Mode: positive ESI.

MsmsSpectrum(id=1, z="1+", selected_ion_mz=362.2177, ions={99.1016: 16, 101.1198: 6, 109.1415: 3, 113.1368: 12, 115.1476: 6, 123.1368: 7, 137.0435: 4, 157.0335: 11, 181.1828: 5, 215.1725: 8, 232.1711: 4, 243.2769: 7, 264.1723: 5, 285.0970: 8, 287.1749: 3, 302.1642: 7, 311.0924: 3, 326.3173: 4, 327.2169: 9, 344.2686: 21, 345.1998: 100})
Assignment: Ion formula C17H32NO7+; adduct and structure open. This scan alone may not settle the call. Retention 7.5 min.

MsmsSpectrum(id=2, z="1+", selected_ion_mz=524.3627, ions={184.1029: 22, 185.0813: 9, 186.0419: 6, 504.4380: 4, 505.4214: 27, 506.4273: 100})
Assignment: Ion formula C26H53NO7P+; adduct and structure open. What was isolated is the M+2 isotope of that ion. Retention 7.8 min.

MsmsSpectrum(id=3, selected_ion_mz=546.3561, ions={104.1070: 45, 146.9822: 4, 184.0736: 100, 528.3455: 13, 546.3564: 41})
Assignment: Probably LPC 20:3, C28H52NO7P, as [M+H]+. Retention 7.5 min.
Assigned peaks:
m/z 546.3564 precursor
m/z 528.3455 C28H51NO6P+ (H2O lost)
m/z 184.0736 C5H15NO4P+
m/z 104.1070 C5H14NO+

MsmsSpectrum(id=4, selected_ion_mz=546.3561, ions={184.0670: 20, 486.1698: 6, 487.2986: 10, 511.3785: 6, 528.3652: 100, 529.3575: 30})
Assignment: Ion formula C28H53NO7P+; adduct and structure open. This scan alone may not settle the call. Some main peaks are unassigned, so the spectrum may be mixed. Retention 7.5 min.

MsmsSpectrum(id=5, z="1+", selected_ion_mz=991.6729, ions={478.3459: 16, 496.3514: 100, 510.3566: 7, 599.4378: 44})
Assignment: Ion formula C48H101N2O14P2+; adduct and structure open. This scan alone may not settle the call. Retention 7.6 min.

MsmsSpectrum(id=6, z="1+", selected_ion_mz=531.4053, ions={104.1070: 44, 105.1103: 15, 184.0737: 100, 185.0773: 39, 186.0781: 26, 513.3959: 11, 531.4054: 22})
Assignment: Neutral losses: H2O to 513.3959. Small ions: 104.1070 C5H14NO+. Retention 7.8 min.

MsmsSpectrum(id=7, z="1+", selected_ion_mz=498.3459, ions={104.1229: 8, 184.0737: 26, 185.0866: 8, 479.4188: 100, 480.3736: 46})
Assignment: Ion formula probably C24H51NO7P+. What was isolated is the M+2 isotope of that ion. Retention 7.6 min.

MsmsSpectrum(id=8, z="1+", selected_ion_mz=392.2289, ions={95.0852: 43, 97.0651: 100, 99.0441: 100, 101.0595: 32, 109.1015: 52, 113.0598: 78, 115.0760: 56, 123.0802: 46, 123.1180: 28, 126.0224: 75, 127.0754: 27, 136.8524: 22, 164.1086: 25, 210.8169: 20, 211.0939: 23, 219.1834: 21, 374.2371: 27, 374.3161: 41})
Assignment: Ion formula probably C18H34NO8+. This scan alone may not settle the call. Retention 7.4 min.
Assigned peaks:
m/z 127.0754 C7H11O2+
m/z 123.0802 C8H11O+
m/z 115.0760 C6H11O2+
m/z 113.0598 C6H9O2+
m/z 109.1015 C8H13+
m/z 101.0595 C5H9O2+
m/z 99.0441 C5H7O2+
m/z 97.0651 C6H9O+
m/z 95.0852 C7H11+

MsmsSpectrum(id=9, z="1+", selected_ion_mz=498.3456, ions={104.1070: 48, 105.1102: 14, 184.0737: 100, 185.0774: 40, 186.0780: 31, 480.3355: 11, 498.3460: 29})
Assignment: Ion formula probably C24H51NO7P+. What was isolated is the M+2 isotope of that ion. Retention 7.7 min.

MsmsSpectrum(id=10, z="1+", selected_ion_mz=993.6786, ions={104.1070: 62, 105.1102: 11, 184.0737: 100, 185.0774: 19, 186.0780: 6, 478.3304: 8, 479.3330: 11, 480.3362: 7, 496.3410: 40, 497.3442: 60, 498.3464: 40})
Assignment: Ion formula probably C48H101N2O14P2+. What was isolated is the M+2 isotope of that ion. Retention 7.6 min.

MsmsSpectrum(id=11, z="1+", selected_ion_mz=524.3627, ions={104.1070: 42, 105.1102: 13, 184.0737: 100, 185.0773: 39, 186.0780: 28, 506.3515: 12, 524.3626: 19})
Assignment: Ion formula C26H53NO7P+; adduct and structure open. Class: Glycerophospholipids. What was isolated is the M+2 isotope of that ion. Retention 7.8 min.

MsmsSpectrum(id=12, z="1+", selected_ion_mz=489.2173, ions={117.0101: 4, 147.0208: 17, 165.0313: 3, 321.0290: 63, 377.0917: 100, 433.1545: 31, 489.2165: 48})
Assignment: Neutral losses: C4H8 to 433.1545. Candidate ion formulas, none certain: C28H35NaO4P+ (100% of fragment height). Retention 7.5 min.

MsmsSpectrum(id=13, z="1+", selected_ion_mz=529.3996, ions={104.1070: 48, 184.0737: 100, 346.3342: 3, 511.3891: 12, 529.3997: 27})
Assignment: Neutral losses: H2O to 511.3891. Candidate ion formulas, none certain: C32H53N2O4+ (90% of fragment height); C25H58N2O7P+ (96% of fragment height). The first would be C32H52N2O4 as [M+H]+. If C32H53N2O4+: fragment formulas: 511.3891 C32H51N2O3+, 104.1070 C5H14NO+. Retention 7.9 min.

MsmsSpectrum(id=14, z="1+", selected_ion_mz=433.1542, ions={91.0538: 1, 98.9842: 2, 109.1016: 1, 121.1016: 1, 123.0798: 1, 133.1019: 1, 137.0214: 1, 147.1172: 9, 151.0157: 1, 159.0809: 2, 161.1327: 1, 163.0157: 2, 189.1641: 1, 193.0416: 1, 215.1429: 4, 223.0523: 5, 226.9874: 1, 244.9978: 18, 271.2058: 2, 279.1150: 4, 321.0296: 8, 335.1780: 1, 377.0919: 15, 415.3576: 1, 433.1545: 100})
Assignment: Neutral losses: C4H8 to 377.0919. Small ions: 161.1327 C12H17+, 147.1172 C11H15+. Candidate ion formulas, none certain: C19H31O7P2+ (92% of fragment height). Retention 7.7 min.

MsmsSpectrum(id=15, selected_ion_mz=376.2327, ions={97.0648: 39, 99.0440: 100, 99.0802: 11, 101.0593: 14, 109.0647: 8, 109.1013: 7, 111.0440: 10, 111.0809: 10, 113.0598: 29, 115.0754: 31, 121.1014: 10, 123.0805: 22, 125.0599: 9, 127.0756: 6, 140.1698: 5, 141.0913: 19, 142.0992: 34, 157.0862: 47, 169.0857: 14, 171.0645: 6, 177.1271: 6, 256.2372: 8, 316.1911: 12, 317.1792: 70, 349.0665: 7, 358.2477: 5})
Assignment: Small ions: 157.0862 C8H13O3+, 141.0913 C8H13O2+, 127.0756 C7H11O2+, 125.0599 C7H9O2+, 123.0805 C8H11O+, 121.1014 C9H13+, 115.0754 C6H11O2+, 113.0598 C6H9O2+, 111.0809 C7H11O+, 111.0440 C6H7O2+, 109.1013 C8H13+, 109.0647 C7H9O+, 99.0440 C5H7O2+, 97.0648 C6H9O+. Retention 7.4 min.

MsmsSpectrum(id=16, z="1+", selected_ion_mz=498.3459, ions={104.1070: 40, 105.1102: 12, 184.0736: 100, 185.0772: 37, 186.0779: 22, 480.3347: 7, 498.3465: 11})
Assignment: Ion formula probably C24H51NO7P+. What was isolated is the M+2 isotope of that ion. Retention 7.6 min.

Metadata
Organism: Homo sapiens
Acquired on: LTQ Velos ETD
Study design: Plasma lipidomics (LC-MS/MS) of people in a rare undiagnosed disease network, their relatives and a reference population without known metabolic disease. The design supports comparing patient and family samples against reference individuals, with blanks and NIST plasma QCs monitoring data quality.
Method: LC-MS/MS lipidomics positive mode
Clinical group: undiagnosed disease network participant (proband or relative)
Material: blood plasma
Project: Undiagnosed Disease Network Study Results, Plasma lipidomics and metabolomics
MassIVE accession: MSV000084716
